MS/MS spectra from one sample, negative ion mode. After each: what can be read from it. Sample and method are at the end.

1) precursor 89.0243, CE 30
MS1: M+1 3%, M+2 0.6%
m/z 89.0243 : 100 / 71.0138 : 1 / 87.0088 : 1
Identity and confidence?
Likely formula C3H6O3 ([M-H]-, ion C3H5O3-). A better scan would help confirm this. RT = 2.8 min.
Peaks: 71.0138 C3H3O2- loss of H2O; 89.0243 C3H5O3- precursor
Chance of each structure for C3H6O3 [M-H]-: Lactic acid, CC(O)C(=O)O 30%; Glyceraldehyde, O=CC(O)CO 21%; none of these 49%

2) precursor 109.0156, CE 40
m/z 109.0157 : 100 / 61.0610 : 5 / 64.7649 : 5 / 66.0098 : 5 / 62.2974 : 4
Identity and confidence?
Composition C3HN4O-; not identified further. A better scan would help confirm this. RT = 2.8 min

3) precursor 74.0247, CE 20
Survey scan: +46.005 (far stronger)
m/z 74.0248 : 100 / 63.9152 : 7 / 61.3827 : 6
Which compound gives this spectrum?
Composition C2H4NO2-; not identified further. May be an in-source fragment. RT = 2.8 min

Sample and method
MS platform: Thermo Orbitrap Exploris 120
Run type: pooled QC
Run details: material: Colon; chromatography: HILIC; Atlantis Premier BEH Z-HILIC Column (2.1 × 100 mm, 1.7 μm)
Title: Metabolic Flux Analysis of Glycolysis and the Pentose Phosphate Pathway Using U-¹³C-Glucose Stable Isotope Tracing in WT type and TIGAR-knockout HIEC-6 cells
